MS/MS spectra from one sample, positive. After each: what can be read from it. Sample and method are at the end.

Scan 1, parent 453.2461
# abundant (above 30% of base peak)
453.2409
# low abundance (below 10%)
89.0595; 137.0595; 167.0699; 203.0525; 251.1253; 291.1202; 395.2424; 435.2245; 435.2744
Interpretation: Fragments with one fitting formula: 89.0595 C4H9O2+. Possible markers: 89.0595 (polyethylene glycol unit). No confident formula. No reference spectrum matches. Retention 3.5 min.

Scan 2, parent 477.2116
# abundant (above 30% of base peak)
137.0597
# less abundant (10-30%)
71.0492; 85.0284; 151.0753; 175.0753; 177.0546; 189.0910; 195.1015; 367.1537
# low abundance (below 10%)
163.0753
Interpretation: Likely formula C25H32O9 ([M+H]+, ion C25H33O9+). (p = 0.85). Retention 3.5 min.
Peak formulas, by exact mass: 71.0492 C4H7O+; 85.0284 C4H5O2+; 137.0597 C8H9O2+; 151.0753 C9H11O2+; 163.0753 C10H11O2+; 175.0753 C11H11O2+; 177.0546 C10H9O3+; 189.0910 C12H13O2+; 195.1015 C11H15O3+; 367.1537 C22H23O5+

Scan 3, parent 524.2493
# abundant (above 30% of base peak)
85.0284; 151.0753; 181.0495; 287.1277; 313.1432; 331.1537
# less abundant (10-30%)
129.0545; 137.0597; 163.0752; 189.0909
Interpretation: [M+NH4]+ of C26H34O10; a weak lead is COc1ccc(C2Oc3c(OC)cc(CCCO)cc3C2COC2OC(C)C(O)C(O)C2O)cc1O or something close to it. Class: 2-arylbenzofuran flavonoids. (p = 0.52). Retention 3.6 min.
Peak formulas, by exact mass: 85.0284 C4H5O2+; 129.0545 C6H9O3+; 137.0597 C8H9O2+; 151.0753 C9H11O2+; 163.0752 C10H11O2+; 181.0495 C9H9O4+; 189.0909 C12H13O2+; 287.1277 C17H19O4+; 313.1432 C19H21O4+; 331.1537 C19H23O5+
Ranked candidates for C26H34O10 [M+NH4]+: 0.30 Icariside E4, COc1cc(C2Oc3c(OC)cc(CCCO)cc3C2CO)ccc1OC1OC(C)C(O)C(O)C1O; 0.07 Dihydrodehydrodiconiferyl alcohol 9-O-, COc1cc(C2Oc3c(OC)cc(CCCO)cc3C2COC2OC(C)C(O)C(O)C2O)ccc1O; 0.03 COc1ccc(C2Oc3c(OC)cc(CCCO)cc3C2COC2OC(C)C(O)C(O)C2O)cc1O; 0.60 something else

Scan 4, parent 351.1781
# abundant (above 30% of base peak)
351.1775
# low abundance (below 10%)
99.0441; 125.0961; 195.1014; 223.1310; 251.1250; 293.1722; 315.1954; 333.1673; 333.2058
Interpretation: Tentative composition C17H28NaO6+. (p = 0.63). Retention 3.6 min.
Peak formulas, by exact mass: 99.0441 C5H7O2+; 125.0961 C8H13O+; 195.1014 C11H15O3+; 223.1310 C11H20NaO3+; 251.1250 C12H20NaO4+; 293.1722 C15H26NaO4+ loss of C2H2O2; 333.1673 C17H26NaO5+ loss of H2O; 351.1775 C17H28NaO6+ precursor

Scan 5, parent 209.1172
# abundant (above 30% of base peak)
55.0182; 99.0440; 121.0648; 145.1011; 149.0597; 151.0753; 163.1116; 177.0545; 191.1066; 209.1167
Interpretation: Ion formula C12H17O3+; adduct and structure open. (p = 0.99). Retention 3.6 min.
Peak formulas, by exact mass: 55.0182 C3H3O+; 99.0440 C5H7O2+; 121.0648 C8H9O+ loss of C4H8O2; 145.1011 C11H13+ loss of CH2O2 + H2O; 149.0597 C9H9O2+ loss of C3H8O; 151.0753 C9H11O2+ loss of C3H6O; 163.1116 C11H15O+ loss of CH2O2; 191.1066 C12H15O2+ loss of H2O; 209.1167 C12H17O3+ precursor

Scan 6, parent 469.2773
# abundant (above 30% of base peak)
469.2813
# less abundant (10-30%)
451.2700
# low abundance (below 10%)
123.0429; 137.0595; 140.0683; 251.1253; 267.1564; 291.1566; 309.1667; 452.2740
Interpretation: No confident formula. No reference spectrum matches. Retention 3.6 min.

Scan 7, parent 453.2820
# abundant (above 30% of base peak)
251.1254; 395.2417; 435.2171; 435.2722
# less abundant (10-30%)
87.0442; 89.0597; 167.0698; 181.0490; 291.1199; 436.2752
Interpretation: Neutral losses: H2O to 435.2722. Fragments with one fitting formula: 89.0597 C4H9O2+, 87.0442 C4H7O2+. Possible markers: 89.0597 (polyethylene glycol unit). No confident formula. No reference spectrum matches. Retention 3.6 min.

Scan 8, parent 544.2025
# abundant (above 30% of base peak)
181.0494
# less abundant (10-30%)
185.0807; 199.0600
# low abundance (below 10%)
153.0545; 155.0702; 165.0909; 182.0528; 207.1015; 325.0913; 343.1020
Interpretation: [M+NH4]+ of C24H30O13; a weak lead is COc1cc(C(=O)OCC2OC(Oc3cc(OC)c(OC)c(OC)c3)C(O)C(O)C2O)cc(OC)c1O or something close to it. Class: Tannins. (p = 0.53). Retention 3.7 min.
Peak formulas, by exact mass: 181.0494 C9H9O4+; 185.0807 C9H13O4+; 199.0600 C9H11O5+; 325.0913 C15H17O8+; 343.1020 C15H19O9+
Ranked candidates for C24H30O13 [M+NH4]+: 0.38 COc1cc(C(=O)OCC2OC(Oc3cc(OC)c(OC)c(OC)c3)C(O)C(O)C2O)cc(OC)c1O; 0.62 something else

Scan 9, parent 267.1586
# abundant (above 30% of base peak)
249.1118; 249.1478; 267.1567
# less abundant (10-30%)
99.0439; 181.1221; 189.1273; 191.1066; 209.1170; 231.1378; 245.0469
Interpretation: Neutral losses: H2O to 249.1478, 2 H2O to 231.1378. Fragments with one fitting formula: 99.0439 C5H7O2+. No confident formula. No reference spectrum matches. Retention 3.7 min.

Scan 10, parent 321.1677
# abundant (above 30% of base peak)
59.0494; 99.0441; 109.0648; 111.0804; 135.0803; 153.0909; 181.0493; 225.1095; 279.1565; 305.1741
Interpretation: Tentative composition C16H26NaO5+. This spectrum alone may not be enough to confirm it. (p = 0.59). Retention 3.7 min.
Peak formulas, by exact mass: 59.0494 C3H7O+; 99.0441 C5H7O2+; 109.0648 C7H9O+; 111.0804 C7H11O+; 135.0803 C9H11O+; 153.0909 C9H13O2+; 181.0493 C9H9O4+; 225.1095 C10H18NaO4+ loss of C6H8O; 279.1565 C14H24NaO4+ loss of C2H2O

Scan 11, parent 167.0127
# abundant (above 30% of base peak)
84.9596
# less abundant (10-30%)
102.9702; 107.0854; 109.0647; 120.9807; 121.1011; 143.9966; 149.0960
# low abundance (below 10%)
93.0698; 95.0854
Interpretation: Probably not a sample metabolite as such: calcium adduct ion, CaC5H7N2O2+. (p = 0.54). Retention 3.7 min.

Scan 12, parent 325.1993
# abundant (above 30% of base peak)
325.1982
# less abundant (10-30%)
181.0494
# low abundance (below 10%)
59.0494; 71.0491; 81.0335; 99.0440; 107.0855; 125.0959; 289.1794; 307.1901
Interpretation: Fragments with one fitting formula: 125.0959 C8H13O+, 107.0855 C8H11+, 99.0440 C5H7O2+, 81.0335 C5H5O+, 71.0491 C4H7O+, 59.0494 C3H7O+. No confident formula. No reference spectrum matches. Retention 3.7 min.

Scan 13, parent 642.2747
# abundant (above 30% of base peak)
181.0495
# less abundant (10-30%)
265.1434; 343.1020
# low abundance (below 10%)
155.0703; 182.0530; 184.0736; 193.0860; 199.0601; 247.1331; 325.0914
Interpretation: [M+NH4]+ of C30H40O14; a weak lead is COc1cc(C(=O)OCC2OC(OC3CC4(C)COC(C)(C3)C4(O)C=CC(C)=CC(=O)O)C(O)C(O)C2O)cc(OC)c1O or something close to it. (p = 0.57). Retention 3.7 min.
Peak formulas, by exact mass: 181.0495 C9H9O4+; 199.0601 C9H11O5+; 265.1434 C15H21O4+; 325.0914 C15H17O8+; 343.1020 C15H19O9+
Ranked candidates for C30H40O14 [M+NH4]+: 0.57 COc1cc(C(=O)OCC2OC(OC3CC4(C)COC(C)(C3)C4(O)C=CC(C)=CC(=O)O)C(O)C(O)C2O)cc(OC)c1O; 0.43 something else

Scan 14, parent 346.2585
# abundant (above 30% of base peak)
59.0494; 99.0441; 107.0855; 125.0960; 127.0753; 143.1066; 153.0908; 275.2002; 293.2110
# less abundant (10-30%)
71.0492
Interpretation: Likely formula C18H32O5 ([M+NH4]+, ion C18H36NO5+). (p = 0.80). Retention 3.8 min.
Peak formulas, by exact mass: 59.0494 C3H7O+; 71.0492 C4H7O+; 99.0441 C5H7O2+; 107.0855 C8H11+; 125.0960 C8H13O+; 127.0753 C7H11O2+; 143.1066 C8H15O2+; 153.0908 C9H13O2+; 275.2002 C18H27O2+ loss of H9NO3; 293.2110 C18H29O3+ loss of 2 H2O + NH3

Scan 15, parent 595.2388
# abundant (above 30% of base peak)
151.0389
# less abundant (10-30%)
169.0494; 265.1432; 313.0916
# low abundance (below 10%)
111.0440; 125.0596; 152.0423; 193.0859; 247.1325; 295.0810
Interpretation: Tentative composition C29H39O13+. (p = 0.81). Retention 3.8 min.
Peak formulas, by exact mass: 151.0389 C8H7O3+; 169.0494 C8H9O4+; 193.0859 C11H13O3+; 247.1325 C15H19O3+; 265.1432 C15H21O4+; 295.0810 C14H15O7+; 313.0916 C14H17O8+

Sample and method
Source given for the study: built environment
Mass spectrometer: Q Exactive
Preparation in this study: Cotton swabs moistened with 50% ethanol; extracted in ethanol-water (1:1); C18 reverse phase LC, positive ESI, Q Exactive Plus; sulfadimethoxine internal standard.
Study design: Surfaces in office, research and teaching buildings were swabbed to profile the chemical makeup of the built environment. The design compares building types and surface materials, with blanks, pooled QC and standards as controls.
Extract: 50% ethanol
Setting: office building
Method: C18 positive ESI Q Exactive Plus
Material: linoleum surface swab
Surface location: elevatorFloor
Study: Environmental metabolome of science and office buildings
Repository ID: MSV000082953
